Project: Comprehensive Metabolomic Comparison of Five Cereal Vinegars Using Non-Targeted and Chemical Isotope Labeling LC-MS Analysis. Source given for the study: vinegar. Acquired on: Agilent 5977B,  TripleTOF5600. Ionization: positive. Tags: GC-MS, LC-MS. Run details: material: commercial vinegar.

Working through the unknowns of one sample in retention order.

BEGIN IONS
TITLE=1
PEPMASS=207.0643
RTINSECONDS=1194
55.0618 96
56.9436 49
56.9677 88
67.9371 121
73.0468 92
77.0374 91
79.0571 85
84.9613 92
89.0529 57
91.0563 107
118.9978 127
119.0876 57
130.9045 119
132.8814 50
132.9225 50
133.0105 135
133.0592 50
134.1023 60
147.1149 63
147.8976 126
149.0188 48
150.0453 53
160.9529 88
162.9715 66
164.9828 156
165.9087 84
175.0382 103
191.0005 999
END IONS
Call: Tentative composition C9H12NaO4+. The call may need more than this one scan. Some main peaks are unassigned, so the spectrum may be mixed.

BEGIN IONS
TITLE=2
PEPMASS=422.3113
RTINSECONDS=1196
55.0624 43
93.0720 168
107.0834 120
141.1265 103 C9H17O+
149.0227 999 C8H5O3+
151.1099 285
171.1032 76 C9H15O3+
277.2176 965 C18H29O2+ loss of C3H15NO5
277.2283 290
END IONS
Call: Tentatively the lipid MG 18:1;O3 (C21H40O7, [M+NH4]+). Confidence 0.57.

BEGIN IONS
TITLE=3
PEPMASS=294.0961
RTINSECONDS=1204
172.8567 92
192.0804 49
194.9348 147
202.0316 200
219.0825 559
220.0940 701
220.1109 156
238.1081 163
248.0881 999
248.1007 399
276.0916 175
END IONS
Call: Tentative composition C17H13N2O3+. The selected precursor is its M+1 isotope peak.

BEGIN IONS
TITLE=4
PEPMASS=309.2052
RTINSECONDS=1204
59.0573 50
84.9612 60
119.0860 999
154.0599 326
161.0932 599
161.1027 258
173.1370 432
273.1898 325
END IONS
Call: Ion formula C18H29O4+; adduct and structure open. A better scan would help confirm this. Some main peaks are unassigned, so the spectrum may be mixed.

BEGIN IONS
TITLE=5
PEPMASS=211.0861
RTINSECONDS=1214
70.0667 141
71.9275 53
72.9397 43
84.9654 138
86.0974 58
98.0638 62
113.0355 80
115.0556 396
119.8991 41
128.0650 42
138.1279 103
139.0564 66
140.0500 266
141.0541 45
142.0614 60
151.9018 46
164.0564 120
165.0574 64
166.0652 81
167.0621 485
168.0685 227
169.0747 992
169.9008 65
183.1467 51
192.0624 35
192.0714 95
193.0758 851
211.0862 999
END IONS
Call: Ion formula C13H11N2O+; adduct and structure open. A better scan would help confirm this.

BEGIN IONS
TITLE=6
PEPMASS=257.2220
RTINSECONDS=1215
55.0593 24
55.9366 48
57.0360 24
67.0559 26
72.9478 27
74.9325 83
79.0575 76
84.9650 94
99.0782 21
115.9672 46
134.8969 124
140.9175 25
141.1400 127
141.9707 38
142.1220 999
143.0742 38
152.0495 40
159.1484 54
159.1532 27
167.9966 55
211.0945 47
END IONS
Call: Formula candidates: C14H29N2O2+ (30% of fragment height). By mass alone: 141.1400 C8H17N2+.

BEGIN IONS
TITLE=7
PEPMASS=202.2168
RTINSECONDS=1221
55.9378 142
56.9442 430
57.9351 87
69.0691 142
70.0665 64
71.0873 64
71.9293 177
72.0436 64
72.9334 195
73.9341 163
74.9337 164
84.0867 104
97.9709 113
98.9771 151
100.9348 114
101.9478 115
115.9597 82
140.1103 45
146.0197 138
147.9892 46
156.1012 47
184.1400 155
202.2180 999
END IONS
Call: Unassigned.

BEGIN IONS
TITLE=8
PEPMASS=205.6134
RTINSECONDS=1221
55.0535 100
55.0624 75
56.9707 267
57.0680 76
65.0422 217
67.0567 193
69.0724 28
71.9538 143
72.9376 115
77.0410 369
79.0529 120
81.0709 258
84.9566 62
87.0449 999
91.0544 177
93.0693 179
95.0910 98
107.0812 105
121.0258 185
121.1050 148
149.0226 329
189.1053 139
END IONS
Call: Unknown.
